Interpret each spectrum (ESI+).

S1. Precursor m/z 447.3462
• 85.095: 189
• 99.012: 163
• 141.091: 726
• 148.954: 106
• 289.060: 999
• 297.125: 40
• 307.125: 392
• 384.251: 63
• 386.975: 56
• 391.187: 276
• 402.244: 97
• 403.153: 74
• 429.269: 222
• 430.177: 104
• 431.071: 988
Ion formula probably C28H47O4+. Some main peaks are unassigned, so the spectrum may be mixed. RT = 741 s

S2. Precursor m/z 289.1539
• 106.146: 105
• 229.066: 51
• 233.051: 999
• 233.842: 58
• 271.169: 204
Ion formula probably C12H27NaO4P+. This scan alone may not settle the call. Some main peaks are unassigned, so the spectrum may be mixed. RT = 725 s

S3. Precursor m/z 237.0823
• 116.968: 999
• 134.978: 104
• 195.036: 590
Likely calcium adduct ion: CaC8H21O3S+. RT = 635 s

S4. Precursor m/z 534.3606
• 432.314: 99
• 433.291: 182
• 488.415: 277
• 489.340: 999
Candidate ion formulas, none certain: C31H52NO4S+ 0.10. Precursor loses CH3NO to 489.340. RT = 627 s

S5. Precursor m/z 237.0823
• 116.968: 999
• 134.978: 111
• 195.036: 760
Likely calcium adduct ion: CaC8H21O3S+. RT = 848 s

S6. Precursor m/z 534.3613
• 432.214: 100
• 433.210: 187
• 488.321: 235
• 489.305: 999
Candidate ion formulas, none certain: C27H52NO9+ 0.17. Precursor loses C2H7N to 489.305, C2H6O to 488.321. RT = 817 s

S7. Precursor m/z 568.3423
• 104.107: 527 (C5H14NO+)
• 184.073: 999 (C5H15NO4P+)
• 550.329: 88 (C30H49NO6P+)
• 568.339: 107 (precursor)
A weak lead: LPC 22:6, C30H50NO7P, [M+H]+. RT = 867 s

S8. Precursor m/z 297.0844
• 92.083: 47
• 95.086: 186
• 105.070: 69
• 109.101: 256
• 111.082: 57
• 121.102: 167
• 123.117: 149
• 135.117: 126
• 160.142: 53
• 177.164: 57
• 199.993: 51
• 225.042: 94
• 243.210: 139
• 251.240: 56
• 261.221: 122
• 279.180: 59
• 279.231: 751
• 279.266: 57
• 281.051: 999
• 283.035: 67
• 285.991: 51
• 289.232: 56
By mass alone: 105.070 C8H9+, 95.086 C7H11+. RT = 869 s

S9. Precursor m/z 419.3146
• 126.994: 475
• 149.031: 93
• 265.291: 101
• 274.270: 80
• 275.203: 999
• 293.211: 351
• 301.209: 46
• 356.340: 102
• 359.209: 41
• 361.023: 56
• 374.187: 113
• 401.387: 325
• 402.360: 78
Ion formula probably C26H43O4+. RT = 757 s

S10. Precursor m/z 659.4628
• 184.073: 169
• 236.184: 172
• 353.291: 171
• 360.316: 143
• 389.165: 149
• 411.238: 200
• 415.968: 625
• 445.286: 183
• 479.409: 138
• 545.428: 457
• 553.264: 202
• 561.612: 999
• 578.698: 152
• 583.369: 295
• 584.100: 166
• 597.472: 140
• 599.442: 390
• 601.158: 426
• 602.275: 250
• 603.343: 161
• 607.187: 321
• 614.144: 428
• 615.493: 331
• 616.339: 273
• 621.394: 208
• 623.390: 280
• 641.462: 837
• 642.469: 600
Precursor loses C2H4O2 to 599.442. RT = 660 s

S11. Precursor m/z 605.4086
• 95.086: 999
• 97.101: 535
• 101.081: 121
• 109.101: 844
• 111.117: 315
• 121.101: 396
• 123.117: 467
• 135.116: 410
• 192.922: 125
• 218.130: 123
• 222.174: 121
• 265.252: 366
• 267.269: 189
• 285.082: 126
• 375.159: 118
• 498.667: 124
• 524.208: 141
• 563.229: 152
By mass alone: 135.116 C10H15+, 123.117 C9H15+, 121.101 C9H13+, 111.117 C8H15+, 109.101 C8H13+, 97.101 C7H13+, 95.086 C7H11+. RT = 702 s

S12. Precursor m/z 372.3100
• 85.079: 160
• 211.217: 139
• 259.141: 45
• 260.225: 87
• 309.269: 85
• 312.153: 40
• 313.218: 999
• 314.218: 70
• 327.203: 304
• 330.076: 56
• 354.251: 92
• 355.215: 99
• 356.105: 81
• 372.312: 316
Ion formula probably C21H42NO4+. This scan alone may not settle the call. Some main peaks are unassigned, so the spectrum may be mixed. RT = 784 s

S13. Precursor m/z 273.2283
• 116.070: 98 (C5H10NO2+)
• 127.123: 94 (C7H15N2+)
• 129.138: 69 (C7H17N2+)
• 141.138: 85 (C8H17N2+)
• 185.128: 999 (C9H17N2O2+)
• 187.144: 129 (C9H19N2O2+)
• 199.143: 75 (C10H19N2O2+)
• 230.186: 41 (C11H24N3O2+)
• 273.228: 231 (precursor)
C13H29N4O2+; most likely C13H28N4O2 as [M+H]+. No structure assigned. RT = 788 s

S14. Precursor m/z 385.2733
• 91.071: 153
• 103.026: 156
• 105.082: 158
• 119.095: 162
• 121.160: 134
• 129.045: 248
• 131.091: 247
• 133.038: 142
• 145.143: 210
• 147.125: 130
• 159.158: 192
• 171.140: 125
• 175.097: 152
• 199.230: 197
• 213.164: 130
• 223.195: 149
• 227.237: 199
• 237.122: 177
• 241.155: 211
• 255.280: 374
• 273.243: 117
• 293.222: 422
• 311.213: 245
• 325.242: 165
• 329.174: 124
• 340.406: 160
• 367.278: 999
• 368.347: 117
Ion formula C25H37O3+; adduct and structure open. This scan alone may not settle the call. Some main peaks are unassigned, so the spectrum may be mixed. RT = 679 s

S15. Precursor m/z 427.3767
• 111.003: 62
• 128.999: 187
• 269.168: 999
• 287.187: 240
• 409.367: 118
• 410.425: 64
Ion formula C26H51O4+; adduct and structure open. This scan alone may not settle the call. Some main peaks are unassigned, so the spectrum may be mixed. RT = 761 s

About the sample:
Organism: Mus musculus
Acquired on: LTQ Orbitrap Velos Pro
Sample metadata: method: lipidomics LC-MS/MS positive mode, LTQ Orbitrap Velos Pro; time: 7 days; material: lung
Dataset: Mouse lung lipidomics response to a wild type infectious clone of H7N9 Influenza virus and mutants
Tags: omics, lipidomics, H7N9
